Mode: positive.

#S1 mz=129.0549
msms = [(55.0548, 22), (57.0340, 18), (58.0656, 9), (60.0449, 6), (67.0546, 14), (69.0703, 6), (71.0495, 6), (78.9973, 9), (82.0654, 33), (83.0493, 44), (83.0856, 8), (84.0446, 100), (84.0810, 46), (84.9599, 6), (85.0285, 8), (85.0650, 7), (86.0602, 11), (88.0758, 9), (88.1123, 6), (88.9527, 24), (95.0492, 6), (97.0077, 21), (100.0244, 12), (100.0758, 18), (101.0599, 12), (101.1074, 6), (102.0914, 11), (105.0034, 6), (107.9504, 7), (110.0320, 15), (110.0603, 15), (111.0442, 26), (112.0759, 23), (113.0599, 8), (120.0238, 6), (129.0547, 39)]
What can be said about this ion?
Losses from the precursor: H2O to 111.0442, CO to 101.0599, CH2O2 to 83.0493, C2H2O3 to 55.0548. Low-mass fragments fit 113.0599 C6H9O2+, 111.0442 C6H7O2+, 101.0599 C5H9O2+, 95.0492 C6H7O+, 85.0650 C5H9O+, 85.0285 C4H5O2+, 84.0446 C4H6NO+, 83.0493 C5H7O+, 71.0495 C4H7O+, 69.0703 C5H9+, 67.0546 C5H7+, 60.0449 C2H6NO+, 57.0340 C3H5O+. Commonly read as 84.0446 (glutamate or glutamine fragment), though other structures fit. Eluted at 46 s.

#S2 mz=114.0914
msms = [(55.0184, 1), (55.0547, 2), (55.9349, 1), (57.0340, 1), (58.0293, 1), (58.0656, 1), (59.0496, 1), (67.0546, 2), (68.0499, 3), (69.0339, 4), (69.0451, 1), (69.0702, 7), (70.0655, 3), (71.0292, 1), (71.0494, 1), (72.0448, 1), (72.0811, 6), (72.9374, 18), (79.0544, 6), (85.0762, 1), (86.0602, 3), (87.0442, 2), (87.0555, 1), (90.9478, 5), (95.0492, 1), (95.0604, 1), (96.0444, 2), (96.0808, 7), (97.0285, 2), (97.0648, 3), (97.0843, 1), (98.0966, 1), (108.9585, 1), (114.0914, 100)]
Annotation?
C6H12NO+; most likely C6H11NO as [M+H]+. No structure assigned. Estimated probability 0.80. Eluted at 50 s.
Candidates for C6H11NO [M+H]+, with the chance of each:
  Caprolactam, OC1=NCCCCC1 (0.13)
  3-iminohexan-2-one, CCCC(=N)C(C)=O (0.05)
  not listed (0.82)
Peak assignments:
  55.0184 C3H3O+ (C3H9N lost)
  55.0547 C4H7+ (C2H5NO lost)
  58.0656 C3H8N+ (C3H4O lost)
  59.0496 C3H7O+ (C3H5N lost)
  67.0546 C5H7+ (CH5NO lost)
  68.0499 C4H6N+ (C2H6O lost)
  69.0339 C4H5O+ (C2H7N lost)
  69.0702 C5H9+ (CH3NO lost)
  70.0655 C4H8N+ (C2H4O lost)
  71.0494 C4H7O+ (C2H5N lost)
  72.0448 C3H6NO+ (C3H6 lost)
  72.0811 C4H10N+ (C2H2O lost)
  79.0544 C6H7+ (H2O + NH3 lost)
  86.0602 C4H8NO+ (C2H4 lost)
  96.0808 C6H10N+ (H2O lost)
  97.0648 C6H9O+ (NH3 lost)
  114.0914 C6H12NO+ precursor

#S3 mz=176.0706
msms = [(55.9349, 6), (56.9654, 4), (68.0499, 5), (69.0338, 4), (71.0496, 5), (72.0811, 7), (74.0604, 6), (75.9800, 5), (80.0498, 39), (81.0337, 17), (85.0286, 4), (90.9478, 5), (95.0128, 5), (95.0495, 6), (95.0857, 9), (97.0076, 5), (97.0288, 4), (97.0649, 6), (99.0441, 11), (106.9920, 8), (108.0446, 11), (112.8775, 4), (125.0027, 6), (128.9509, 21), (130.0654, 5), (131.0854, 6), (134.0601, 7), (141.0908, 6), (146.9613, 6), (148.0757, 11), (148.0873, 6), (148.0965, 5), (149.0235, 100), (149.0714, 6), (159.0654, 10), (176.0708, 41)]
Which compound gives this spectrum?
Tentative composition C10H10NO2+. A better scan would help confirm this. Eluted at 54 s.

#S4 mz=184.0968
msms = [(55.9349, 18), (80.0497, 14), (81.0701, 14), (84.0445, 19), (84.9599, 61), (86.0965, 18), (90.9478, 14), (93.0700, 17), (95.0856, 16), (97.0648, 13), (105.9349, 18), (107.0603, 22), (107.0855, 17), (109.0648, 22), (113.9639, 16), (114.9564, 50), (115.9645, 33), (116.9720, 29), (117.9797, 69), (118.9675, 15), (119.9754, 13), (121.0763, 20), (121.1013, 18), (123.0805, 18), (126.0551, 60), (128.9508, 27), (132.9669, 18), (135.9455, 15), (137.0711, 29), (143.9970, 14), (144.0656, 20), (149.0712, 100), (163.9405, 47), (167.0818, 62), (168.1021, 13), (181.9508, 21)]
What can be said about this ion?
Tentative composition C9H14NO3+. A better scan would help confirm this. Much of the strong signal is not assigned to this ion. Eluted at 49 s.

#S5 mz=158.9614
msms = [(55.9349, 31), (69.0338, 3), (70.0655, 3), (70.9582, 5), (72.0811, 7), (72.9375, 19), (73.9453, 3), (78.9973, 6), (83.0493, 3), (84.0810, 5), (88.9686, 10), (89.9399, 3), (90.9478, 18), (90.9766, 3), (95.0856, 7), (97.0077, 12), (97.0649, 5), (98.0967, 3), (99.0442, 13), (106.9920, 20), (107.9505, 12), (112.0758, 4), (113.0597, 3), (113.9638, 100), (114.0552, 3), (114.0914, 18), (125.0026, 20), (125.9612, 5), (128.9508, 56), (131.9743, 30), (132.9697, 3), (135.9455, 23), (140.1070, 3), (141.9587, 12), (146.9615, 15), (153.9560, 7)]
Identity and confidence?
Reads as inorganic or metal-containing ion. Estimated probability 0.80. Eluted at 52 s.

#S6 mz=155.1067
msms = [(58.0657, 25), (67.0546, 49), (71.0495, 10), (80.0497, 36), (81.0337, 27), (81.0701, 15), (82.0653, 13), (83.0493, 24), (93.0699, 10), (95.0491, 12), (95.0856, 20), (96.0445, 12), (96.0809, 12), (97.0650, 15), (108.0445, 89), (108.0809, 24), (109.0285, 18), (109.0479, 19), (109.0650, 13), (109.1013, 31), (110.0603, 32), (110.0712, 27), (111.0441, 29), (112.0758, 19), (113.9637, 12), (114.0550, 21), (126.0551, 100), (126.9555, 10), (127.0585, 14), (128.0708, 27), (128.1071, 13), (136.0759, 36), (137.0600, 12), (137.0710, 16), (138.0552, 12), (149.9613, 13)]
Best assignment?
C9H15O2+; most likely C9H14O2 as [M+H]+. No structure assigned. Much of the strong signal is not assigned to this ion. Eluted at 57 s.

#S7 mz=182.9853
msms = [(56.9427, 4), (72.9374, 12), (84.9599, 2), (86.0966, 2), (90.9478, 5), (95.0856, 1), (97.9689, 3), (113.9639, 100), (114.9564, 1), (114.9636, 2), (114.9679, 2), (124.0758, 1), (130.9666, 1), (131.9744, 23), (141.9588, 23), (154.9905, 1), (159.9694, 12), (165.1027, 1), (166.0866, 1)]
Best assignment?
Reads as inorganic or metal-containing ion. Estimated probability 0.80. Eluted at 58 s.

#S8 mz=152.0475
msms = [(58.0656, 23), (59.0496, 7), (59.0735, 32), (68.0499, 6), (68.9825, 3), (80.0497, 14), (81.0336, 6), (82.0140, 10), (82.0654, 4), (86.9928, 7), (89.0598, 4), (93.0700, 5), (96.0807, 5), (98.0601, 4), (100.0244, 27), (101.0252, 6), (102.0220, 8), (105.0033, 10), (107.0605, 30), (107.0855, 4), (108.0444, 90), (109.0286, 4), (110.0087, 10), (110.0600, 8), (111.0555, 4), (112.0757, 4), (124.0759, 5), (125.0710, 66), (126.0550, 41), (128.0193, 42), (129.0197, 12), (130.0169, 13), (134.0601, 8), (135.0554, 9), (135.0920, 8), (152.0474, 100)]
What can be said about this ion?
Tentative composition C6H11KNO+. This ion alone may not settle the call. Much of the strong signal is not assigned to this ion. Eluted at 49 s.

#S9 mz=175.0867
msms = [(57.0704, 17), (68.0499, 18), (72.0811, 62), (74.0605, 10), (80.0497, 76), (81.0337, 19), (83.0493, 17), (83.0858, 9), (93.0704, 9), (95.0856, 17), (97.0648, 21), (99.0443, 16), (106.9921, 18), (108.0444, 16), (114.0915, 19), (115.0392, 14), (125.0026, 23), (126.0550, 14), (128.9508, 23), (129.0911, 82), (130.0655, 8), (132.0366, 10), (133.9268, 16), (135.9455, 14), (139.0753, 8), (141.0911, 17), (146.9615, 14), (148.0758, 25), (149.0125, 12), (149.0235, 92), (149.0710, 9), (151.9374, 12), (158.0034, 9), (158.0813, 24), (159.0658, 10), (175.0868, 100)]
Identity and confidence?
Tentative composition C10H11N2O+. A better scan would help confirm this. Much of the strong signal is not assigned to this ion. Eluted at 53 s.

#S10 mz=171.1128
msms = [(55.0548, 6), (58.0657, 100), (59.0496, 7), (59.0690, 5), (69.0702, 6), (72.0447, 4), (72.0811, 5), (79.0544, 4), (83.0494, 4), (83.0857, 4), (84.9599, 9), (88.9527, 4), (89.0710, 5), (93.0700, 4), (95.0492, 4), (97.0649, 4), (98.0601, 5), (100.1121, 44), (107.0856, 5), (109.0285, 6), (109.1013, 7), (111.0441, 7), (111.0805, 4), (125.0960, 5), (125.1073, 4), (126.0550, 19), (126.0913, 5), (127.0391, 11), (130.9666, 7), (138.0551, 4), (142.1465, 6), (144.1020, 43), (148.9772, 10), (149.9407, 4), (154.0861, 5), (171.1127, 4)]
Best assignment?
C8H15N2O2+; most likely C8H14N2O2 as [M+H]+. No structure assigned. Estimated probability 0.81. Eluted at 53 s.
Peak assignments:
  55.0548 C4H7+
  58.0657 C3H8N+
  59.0496 C3H7O+
  69.0702 C5H9+
  72.0447 C3H6NO+ (C5H9NO lost)
  72.0811 C4H10N+ (C4H5NO2 lost)
  79.0544 C6H7+ (C2H8N2O2 lost)
  89.0710 C3H9N2O+ (C5H6O lost)
  98.0601 C5H8NO+ (C3H7NO lost)
  100.1121 C6H14N+ (C2HNO2 lost)
  111.0441 C6H7O2+ (C2H8N2 lost)
  111.0805 C7H11O+ (CH4N2O lost)
  126.0550 C6H8NO2+ (C2H7N lost)
  126.0913 C7H12NO+ (CH3NO lost)
  144.1020 C7H14NO2+ (HCN lost)
  154.0861 C8H12NO2+ (NH3 lost)
  171.1127 C8H15N2O2+ precursor

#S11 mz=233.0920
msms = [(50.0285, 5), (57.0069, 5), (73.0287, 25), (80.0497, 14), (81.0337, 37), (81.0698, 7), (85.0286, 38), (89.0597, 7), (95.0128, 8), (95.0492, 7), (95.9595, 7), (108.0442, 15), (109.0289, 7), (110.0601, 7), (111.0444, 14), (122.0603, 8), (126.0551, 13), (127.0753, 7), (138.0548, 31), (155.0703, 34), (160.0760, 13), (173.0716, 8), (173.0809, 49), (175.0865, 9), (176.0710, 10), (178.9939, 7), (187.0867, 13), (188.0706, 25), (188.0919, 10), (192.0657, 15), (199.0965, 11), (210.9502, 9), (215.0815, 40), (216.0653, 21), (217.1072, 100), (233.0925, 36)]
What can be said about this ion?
The ion is C12H13N2O3+. Estimated probability 0.97. Eluted at 48 s.
Peak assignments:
  73.0287 C3H5O2+
  80.0497 C5H6N+
  81.0337 C5H5O+
  81.0698 C6H9+
  85.0286 C4H5O2+
  95.0128 C5H3O2+
  95.0492 C6H7O+
  108.0442 C6H6NO+
  109.0289 C6H5O2+
  110.0601 C6H8NO+
  111.0444 C6H7O2+
  122.0603 C7H8NO+
  126.0551 C6H8NO2+
  138.0548 C7H8NO2+ (C5H5NO lost)
  155.0703 C8H11O3+ (C4H2N2 lost)
  160.0760 C10H10NO+ (C2H3NO2 lost)
  173.0716 C10H9N2O+ (C2H4O2 lost)
  176.0710 C10H10NO2+ (C2H3NO lost)
  187.0867 C11H11N2O+ (CH2O2 lost)
  188.0706 C11H10NO2+ (CH3NO lost)
  192.0657 C10H10NO3+ (C2H3N lost)
  215.0815 C12H11N2O2+ (H2O lost)
  216.0653 C12H10NO3+ (NH3 lost)
  233.0925 C12H13N2O3+ precursor

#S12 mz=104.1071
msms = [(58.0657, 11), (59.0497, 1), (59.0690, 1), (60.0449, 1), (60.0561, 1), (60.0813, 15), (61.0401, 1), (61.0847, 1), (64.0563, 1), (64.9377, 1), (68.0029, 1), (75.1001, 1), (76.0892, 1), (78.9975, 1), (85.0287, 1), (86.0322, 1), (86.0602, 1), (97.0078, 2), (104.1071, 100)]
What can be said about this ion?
Likely Choline, C[N+](C)(C)CCO (C5H14NO, [M]+). Class: Organonitrogen compounds. A better scan would help confirm this. Estimated probability 0.86. Eluted at 57 s.
Candidates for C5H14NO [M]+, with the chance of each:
  Choline, C[N+](C)(C)CCO (0.86)
  not listed (0.14)
Peak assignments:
  58.0657 C3H8N+ dimethyliminium
  60.0449 C2H6NO+ (C3H8 lost)
  60.0813 C3H10N+ protonated trimethylamine
  104.1071 C5H14NO+ precursor

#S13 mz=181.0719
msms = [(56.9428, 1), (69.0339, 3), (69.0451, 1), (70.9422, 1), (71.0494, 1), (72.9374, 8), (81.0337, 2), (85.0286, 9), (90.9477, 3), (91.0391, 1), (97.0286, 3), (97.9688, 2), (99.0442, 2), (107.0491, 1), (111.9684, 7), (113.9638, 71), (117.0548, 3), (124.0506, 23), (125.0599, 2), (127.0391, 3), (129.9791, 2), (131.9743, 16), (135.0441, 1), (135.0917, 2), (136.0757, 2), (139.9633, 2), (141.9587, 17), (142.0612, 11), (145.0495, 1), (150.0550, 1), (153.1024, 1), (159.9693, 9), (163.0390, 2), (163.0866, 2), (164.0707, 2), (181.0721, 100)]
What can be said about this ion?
The ion is C7H9N4O2+. Eluted at 49 s.

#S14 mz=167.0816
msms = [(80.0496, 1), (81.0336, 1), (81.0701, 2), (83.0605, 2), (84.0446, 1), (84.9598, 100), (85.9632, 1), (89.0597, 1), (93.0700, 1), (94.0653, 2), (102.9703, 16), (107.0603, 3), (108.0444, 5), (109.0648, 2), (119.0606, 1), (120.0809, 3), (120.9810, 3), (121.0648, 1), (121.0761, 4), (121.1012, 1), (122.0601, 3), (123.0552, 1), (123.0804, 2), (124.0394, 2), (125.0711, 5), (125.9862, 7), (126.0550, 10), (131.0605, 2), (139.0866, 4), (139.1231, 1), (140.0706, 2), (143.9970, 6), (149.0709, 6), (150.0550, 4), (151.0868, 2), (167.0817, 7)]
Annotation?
C8H11N2O2+; most likely C8H10N2O2 as [M+H]+. No structure assigned. Much of the strong signal is not assigned to this ion. Eluted at 49 s.

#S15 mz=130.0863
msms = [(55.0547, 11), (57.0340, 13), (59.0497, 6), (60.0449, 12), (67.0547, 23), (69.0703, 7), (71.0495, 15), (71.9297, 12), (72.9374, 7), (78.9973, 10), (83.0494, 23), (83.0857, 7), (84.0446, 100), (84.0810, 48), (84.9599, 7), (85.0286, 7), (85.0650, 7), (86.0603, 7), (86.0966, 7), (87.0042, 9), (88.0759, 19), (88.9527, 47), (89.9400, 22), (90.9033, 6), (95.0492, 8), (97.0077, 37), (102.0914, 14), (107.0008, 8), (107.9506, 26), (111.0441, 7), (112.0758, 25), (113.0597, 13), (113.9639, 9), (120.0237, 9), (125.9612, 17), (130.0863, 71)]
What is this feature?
C6H12NO2+; most likely C6H11NO2 as [M+H]+. No structure assigned. Estimated probability 0.79. Eluted at 59 s.
Peak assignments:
  55.0547 C4H7+ (C2H5NO2 lost)
  57.0340 C3H5O+ (C3H7NO lost)
  59.0497 C3H7O+ (C3H5NO lost)
  60.0449 C2H6NO+ (C4H6O lost)
  67.0547 C5H7+ (CH5NO2 lost)
  69.0703 C5H9+ (CH3NO2 lost)
  71.0495 C4H7O+ (C2H5NO lost)
  83.0494 C5H7O+ (CH5NO lost)
  84.0446 C4H6NO+ (C2H6O lost)
  84.0810 C5H10N+ (CH2O2 lost)
  85.0286 C4H5O2+ (C2H7N lost)
  85.0650 C5H9O+ (CH3NO lost)
  86.0603 C4H8NO+ (C2H4O lost)
  86.0966 C5H12N+ (CO2 lost)
  88.0759 C4H10NO+ (C2H2O lost)
  95.0492 C6H7O+ (H2O + NH3 lost)
  102.0914 C5H12NO+ (CO lost)
  112.0758 C6H10NO+ (H2O lost)
  113.0597 C6H9O2+ (NH3 lost)
  130.0863 C6H12NO2+ precursor

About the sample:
Species: Homo sapiens
MS platform: Q Exactive
This injection: material: human milk
MassIVE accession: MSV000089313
